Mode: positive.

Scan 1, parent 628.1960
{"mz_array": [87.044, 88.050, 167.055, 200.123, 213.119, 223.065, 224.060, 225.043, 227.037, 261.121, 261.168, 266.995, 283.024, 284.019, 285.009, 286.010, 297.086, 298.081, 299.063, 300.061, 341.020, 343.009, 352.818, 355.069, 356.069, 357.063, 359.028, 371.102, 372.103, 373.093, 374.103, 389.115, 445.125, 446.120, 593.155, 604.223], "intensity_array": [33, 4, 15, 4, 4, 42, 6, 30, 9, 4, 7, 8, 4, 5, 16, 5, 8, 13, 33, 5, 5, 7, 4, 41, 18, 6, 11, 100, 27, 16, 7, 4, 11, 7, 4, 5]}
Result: Reads as siloxane background ion. Confidence 0.95. It comes off at 11.6 min.

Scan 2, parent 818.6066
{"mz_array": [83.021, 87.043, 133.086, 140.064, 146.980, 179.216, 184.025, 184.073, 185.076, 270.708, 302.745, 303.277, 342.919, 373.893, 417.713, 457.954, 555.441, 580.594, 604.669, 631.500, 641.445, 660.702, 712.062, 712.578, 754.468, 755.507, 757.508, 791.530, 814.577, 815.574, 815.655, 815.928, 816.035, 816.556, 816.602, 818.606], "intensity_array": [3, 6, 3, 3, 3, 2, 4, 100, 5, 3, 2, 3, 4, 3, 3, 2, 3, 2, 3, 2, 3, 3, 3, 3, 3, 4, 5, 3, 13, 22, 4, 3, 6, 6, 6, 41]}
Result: Likely the lipid PC O-40:7 (C48H84NO7P, [M+H]+). Confidence 0.74. It comes off at 11.7 min.
Assigned peaks: 184.073 C5H15NO4P+; 87.043 C4H7O2+

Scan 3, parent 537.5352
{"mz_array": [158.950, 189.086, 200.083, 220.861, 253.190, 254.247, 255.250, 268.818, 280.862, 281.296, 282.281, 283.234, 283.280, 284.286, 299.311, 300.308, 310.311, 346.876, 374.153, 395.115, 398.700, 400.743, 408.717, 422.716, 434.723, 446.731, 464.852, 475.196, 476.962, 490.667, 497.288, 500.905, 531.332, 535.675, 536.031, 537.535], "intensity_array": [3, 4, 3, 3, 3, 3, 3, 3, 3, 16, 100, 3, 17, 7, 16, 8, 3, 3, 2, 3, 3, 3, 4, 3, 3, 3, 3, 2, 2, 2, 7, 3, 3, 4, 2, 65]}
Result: Tentatively N-[2-(hexadecanoylamino)ethyl]hexadecanamide, CCCCCCCCCCCCCCCC(=O)NCCNC(=O)CCCCCCCCCCCCCCC or a related isomer (C34H68N2O2, [M+H]+). Likely class: Fatty Acyls. A better scan would help confirm this. Confidence 0.67. It comes off at 11.7 min.
Ranked candidates for C34H68N2O2 [M+H]+: N-[2-(hexadecanoylamino)ethyl]hexadecanamide, CCCCCCCCCCCCCCCC(=O)NCCNC(=O)CCCCCCCCCCCCCCC (0.67); something else (0.33)
Assigned peaks: 537.535 C34H69N2O2+ (precursor); 282.281 C18H36NO+; 281.296 C18H37N2+

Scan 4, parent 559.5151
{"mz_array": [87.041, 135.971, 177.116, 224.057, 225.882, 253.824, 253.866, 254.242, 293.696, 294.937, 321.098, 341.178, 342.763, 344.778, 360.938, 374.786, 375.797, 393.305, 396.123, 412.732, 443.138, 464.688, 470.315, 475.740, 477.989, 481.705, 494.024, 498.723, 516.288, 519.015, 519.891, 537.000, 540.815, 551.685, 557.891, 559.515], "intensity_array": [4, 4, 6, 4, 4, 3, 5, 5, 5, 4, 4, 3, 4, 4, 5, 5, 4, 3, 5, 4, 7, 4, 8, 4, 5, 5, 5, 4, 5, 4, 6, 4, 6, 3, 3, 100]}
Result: Ion formula C34H68N2NaO2+; adduct and structure open. This ion alone may not settle the call. It comes off at 11.8 min.

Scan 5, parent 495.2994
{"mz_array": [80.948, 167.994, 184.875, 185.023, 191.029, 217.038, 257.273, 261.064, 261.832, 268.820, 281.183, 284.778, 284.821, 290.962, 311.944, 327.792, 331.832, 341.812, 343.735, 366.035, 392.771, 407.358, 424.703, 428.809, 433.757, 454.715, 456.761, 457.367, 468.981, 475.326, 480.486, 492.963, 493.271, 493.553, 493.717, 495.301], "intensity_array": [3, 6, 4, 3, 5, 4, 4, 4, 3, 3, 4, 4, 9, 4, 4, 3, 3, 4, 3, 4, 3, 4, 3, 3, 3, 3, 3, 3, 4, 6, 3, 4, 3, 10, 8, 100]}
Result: Ion formula C29H45NaO3P+; adduct and structure open. This ion alone may not settle the call. It comes off at 11.8 min.

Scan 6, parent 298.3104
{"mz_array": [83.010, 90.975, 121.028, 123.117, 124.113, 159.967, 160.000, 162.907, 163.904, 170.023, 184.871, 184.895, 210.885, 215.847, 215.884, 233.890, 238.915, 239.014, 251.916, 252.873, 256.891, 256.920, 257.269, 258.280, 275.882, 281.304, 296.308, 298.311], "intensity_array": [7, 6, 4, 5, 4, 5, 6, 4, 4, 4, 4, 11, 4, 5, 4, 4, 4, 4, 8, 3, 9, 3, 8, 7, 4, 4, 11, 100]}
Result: Best ion formula, uncertain: C19H40NO+. It comes off at 12.1 min.

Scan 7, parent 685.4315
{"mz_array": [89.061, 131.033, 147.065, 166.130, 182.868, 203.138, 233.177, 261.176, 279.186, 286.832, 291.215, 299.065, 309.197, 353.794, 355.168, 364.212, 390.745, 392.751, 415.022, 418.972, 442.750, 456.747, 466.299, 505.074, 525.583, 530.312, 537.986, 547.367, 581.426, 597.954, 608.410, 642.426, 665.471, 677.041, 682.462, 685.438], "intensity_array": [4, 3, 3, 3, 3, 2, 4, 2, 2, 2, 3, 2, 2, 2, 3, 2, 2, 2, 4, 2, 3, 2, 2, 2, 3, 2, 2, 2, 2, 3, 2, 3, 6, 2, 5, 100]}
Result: Best ion formula, uncertain: C42H63NaO4P+. This ion alone may not settle the call. It comes off at 12.2 min.

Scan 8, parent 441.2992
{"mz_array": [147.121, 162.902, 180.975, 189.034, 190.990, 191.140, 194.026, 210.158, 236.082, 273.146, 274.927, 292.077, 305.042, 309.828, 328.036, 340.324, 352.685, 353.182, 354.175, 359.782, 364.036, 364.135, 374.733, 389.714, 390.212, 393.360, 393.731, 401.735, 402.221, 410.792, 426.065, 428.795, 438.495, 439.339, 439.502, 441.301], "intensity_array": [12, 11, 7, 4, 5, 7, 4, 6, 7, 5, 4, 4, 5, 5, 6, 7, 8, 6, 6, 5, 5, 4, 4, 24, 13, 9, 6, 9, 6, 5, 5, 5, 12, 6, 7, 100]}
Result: Ion formula C26H42NaO4+; adduct and structure open. This ion alone may not settle the call. It comes off at 12.2 min.

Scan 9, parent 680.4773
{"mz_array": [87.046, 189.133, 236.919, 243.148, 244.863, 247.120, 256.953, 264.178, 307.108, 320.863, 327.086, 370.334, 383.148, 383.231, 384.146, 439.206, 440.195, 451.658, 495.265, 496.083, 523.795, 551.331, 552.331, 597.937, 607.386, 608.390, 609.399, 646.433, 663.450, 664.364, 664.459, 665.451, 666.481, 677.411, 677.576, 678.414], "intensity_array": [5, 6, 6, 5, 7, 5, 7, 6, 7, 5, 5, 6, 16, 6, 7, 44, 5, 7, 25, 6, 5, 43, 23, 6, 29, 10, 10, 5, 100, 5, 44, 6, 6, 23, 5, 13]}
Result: Likely Tris(2,4-di-tert-butylphenyl)phosphate, CC(C)(C)c1ccc(OP(=O)(Oc2ccc(C(C)(C)C)cc2C(C)(C)C)Oc2ccc(C(C)(C)C)cc2C(C)(C)C)c(C(C)(C)C)c1 (C42H63O4P, [M+NH4]+). Confidence 0.80. It comes off at 12.3 min.
Ranked candidates for C42H63O4P [M+NH4]+: Tris(2,4-di-tert-butylphenyl)phosphate, CC(C)(C)c1ccc(OP(=O)(Oc2ccc(C(C)(C)C)cc2C(C)(C)C)Oc2ccc(C(C)(C)C)cc2C(C)(C)C)c(C(C)(C)C)c1 (0.80); something else (0.20)
Assigned peaks: 663.450 C42H64O4P+ loss of NH3; 607.386 C38H56O4P+ loss of C4H11N; 551.331 C34H48O4P+; 495.265 C30H40O4P+; 439.206 C26H32O4P+; 307.108 C16H20O4P+

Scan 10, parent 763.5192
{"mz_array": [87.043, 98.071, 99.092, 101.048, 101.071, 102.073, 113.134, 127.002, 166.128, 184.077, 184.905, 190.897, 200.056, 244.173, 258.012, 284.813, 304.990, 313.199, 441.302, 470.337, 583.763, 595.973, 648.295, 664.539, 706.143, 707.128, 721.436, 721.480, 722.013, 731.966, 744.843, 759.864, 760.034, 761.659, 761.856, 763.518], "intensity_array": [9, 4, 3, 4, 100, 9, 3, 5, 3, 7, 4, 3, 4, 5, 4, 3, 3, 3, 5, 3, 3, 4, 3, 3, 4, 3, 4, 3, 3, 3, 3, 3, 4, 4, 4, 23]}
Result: Fragments with one fitting formula: 101.071 C4H9N2O+, 87.043 C4H7O2+. It comes off at 12.5 min.

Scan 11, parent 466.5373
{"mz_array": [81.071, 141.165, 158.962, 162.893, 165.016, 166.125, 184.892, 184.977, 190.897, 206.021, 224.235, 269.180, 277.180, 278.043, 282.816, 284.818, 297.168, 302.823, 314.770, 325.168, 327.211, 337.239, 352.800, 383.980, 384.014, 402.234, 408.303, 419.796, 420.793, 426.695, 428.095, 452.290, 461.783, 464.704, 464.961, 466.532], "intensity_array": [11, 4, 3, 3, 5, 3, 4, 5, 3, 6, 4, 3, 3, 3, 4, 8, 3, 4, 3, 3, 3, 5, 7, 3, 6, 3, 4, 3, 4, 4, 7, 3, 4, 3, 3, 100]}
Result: Fragments with one fitting formula: 141.165 C10H21+, 81.071 C6H9+. It comes off at 12.7 min.

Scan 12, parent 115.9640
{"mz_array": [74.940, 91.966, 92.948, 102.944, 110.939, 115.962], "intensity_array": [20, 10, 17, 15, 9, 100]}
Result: Reads as inorganic or metal-containing ion. A better scan would help confirm this. Confidence 0.72. It comes off at 12.7 min.

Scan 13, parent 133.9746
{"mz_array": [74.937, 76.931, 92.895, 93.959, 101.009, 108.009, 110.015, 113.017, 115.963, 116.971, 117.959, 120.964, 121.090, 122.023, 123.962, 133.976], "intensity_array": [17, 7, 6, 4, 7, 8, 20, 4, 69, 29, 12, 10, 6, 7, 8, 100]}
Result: Reads as inorganic or metal-containing ion. Confidence 0.80. It comes off at 13.2 min.

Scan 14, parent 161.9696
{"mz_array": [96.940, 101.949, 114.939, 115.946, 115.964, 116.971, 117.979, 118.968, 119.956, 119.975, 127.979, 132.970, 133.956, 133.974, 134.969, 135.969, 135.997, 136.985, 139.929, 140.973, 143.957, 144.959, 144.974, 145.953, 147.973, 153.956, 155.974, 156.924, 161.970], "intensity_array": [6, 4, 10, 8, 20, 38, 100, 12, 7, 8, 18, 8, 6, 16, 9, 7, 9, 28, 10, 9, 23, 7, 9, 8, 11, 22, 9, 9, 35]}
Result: Neutral losses: CO to 133.974, CO2 to 117.979, CH2O2 to 115.964. It comes off at 13.3 min.

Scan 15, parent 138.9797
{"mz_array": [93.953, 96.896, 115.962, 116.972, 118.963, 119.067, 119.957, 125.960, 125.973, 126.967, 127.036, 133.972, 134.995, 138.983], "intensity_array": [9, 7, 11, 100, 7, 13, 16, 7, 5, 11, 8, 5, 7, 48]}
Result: Reads as inorganic or metal-containing ion. Confidence 0.80. It comes off at 13.3 min.

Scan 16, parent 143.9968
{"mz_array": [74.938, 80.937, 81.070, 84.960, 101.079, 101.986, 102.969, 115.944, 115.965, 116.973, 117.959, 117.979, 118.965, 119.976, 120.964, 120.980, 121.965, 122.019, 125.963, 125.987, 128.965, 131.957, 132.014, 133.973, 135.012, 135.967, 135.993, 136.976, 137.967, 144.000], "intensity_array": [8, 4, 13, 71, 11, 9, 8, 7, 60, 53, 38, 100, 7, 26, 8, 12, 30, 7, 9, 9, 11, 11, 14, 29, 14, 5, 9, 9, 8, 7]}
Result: Reads as inorganic or metal-containing ion. Confidence 0.80. It comes off at 13.3 min.

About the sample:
Organism or sample type: Mus musculus
Acquired on: Bruker impact HD (Q-TOF)
Preparation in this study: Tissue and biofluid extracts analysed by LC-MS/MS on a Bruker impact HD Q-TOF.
Treatment: poly(I:C) (maternal immune stimulation)
Material: urine
Time: embryonic day 17.5
Project: Maternal and fetal metabolites during MIA (mouse) E17.5
